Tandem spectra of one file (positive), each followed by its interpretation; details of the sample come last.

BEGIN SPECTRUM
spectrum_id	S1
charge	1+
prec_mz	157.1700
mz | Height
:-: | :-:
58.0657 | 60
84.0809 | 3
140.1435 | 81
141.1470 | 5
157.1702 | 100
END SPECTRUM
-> [M+H]+ of C9H20N2; best candidate, uncertain: 4-Amino-2,2,6,6-tetramethylpyridine, CC1(C)CC(N)CC(C)(C)N1. Likely class: Piperidines. (p = 0.65). Elutes at 0.3 min.
Structure candidates for C9H20N2 [M+H]+, most likely first: 4-Amino-2,2,6,6-tetramethylpyridine, CC1(C)CC(N)CC(C)(C)N1 65%; none of these 35%
Fragment ions: 157.1702 = C9H21N2+ precursor; 140.1435 = C9H18N+ (NH3 lost); 58.0657 = C3H8N+ (C6H13N lost)

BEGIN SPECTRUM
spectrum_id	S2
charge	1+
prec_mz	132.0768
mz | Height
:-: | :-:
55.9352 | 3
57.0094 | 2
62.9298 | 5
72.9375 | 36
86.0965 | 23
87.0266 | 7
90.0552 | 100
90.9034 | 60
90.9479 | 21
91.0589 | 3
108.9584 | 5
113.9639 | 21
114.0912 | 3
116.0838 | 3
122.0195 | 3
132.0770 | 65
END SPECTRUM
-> Likely Creatine, CN(CC(=O)O)C(=N)N (C4H9N3O2, [M+H]+). Elutes at 0.3 min.

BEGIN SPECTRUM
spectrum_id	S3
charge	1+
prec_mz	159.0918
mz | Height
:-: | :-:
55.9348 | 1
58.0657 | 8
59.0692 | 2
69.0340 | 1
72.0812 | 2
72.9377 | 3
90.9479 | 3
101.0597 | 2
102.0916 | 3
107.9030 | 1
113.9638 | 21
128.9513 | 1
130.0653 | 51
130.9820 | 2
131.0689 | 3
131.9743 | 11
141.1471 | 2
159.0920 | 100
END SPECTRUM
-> C10H11N2+; most likely C10H10N2 as [M+H]+. No structure assigned. (p = 0.72). Elutes at 0.4 min.
Fragment ions: 159.0920 = C10H11N2+ precursor; 130.0653 = C9H8N+ (CH3N lost)

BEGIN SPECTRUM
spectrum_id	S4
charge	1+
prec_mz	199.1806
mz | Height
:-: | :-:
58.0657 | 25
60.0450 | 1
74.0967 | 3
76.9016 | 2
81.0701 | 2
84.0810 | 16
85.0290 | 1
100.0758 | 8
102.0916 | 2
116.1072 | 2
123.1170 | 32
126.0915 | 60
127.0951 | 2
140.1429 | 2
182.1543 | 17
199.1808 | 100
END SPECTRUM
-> Likely N-(2,2,6,6-tetramethylpiperidin-4-yl)acetamide, CC(=O)NC1CC(C)(C)NC(C)(C)C1 (C11H22N2O, [M+H]+). Likely class: Piperidines. (p = 0.75). Elutes at 0.4 min.
Structure candidates for C11H22N2O [M+H]+, most likely first: N-(2,2,6,6-tetramethylpiperidin-4-yl)acetamide, CC(=O)NC1CC(C)(C)NC(C)(C)C1 75%; none of these 25%
Fragment ions: 199.1808 = C11H23N2O+ precursor; 182.1543 = C11H20NO+ (NH3 lost); 126.0915 = C7H12NO+ (C4H11N lost); 123.1170 = C9H15+ (C2H8N2O lost); 100.0758 = C5H10NO+ (C6H13N lost); 84.0810 = C5H10N+ tetrahydropyridinium (piperidine type); 74.0967 = C4H12N+; 58.0657 = C3H8N+

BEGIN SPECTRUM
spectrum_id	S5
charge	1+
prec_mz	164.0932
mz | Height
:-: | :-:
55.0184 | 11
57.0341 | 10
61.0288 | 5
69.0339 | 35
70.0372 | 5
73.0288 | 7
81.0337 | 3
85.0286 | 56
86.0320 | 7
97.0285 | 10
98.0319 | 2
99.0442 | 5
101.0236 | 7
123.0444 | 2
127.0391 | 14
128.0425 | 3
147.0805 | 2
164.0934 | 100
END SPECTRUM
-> Ion formula probably C7H10N5+. Some main peaks are unassigned, so the spectrum may be mixed. Elutes at 0.5 min.

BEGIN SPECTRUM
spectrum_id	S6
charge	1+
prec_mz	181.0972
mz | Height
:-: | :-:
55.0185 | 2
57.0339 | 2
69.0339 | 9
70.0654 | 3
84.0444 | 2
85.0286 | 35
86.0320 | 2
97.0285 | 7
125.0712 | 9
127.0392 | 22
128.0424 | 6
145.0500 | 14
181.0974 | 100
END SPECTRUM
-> Small ions: 125.0712 C6H9N2O+, 97.0285 C5H5O2+, 85.0286 C4H5O2+, 84.0444 C4H6NO+, 70.0654 C4H8N+, 69.0339 C4H5O+, 55.0185 C3H3O+. Elutes at 0.5 min.

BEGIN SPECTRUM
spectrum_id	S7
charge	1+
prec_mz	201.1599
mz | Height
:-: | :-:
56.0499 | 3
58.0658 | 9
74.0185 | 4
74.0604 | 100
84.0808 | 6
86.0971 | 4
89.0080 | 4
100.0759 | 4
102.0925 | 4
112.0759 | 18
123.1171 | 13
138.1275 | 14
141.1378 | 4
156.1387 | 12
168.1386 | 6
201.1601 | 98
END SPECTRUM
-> Likely N-(1-hydroxy-2,2,6,6-tetramethylpiperidin-4-yl)formamide, CC1(C)CC(NC=O)CC(C)(C)N1O (C10H20N2O2, [M+H]+). (p = 0.74). Elutes at 0.6 min.
Structure candidates for C10H20N2O2 [M+H]+, most likely first: N-(1-hydroxy-2,2,6,6-tetramethylpiperidin-4-yl)formamide, CC1(C)CC(NC=O)CC(C)(C)N1O 74%; none of these 26%
Fragment ions: 201.1601 = C10H21N2O2+ precursor; 156.1387 = C9H18NO+ (CH3NO lost); 138.1275 = C9H16N+ (CH5NO2 lost); 123.1171 = C9H15+ (CH6N2O2 lost); 112.0759 = C6H10NO+ (C4H11NO lost); 100.0759 = C5H10NO+; 86.0971 = C5H12N+; 84.0808 = C5H10N+ tetrahydropyridinium (piperidine type); 74.0604 = C3H8NO+; 58.0658 = C3H8N+

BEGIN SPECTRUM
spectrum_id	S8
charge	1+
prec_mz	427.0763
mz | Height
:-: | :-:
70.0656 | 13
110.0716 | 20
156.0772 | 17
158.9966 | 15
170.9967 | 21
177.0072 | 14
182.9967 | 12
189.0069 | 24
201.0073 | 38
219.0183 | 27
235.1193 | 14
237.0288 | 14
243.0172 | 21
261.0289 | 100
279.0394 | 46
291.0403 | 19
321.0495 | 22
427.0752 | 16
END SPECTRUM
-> Small ions: 156.0772 C6H10N3O2+, 110.0716 C5H8N3+, 70.0656 C4H8N+. Possible markers: 110.0716 (histidine immonium). Elutes at 0.7 min.

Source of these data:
Instrument: Q Exactive
Preparation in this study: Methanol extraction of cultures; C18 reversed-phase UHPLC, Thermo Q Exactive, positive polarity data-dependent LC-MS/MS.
Run type: medium control
Title: Cheese culture extracts 20190516
Repository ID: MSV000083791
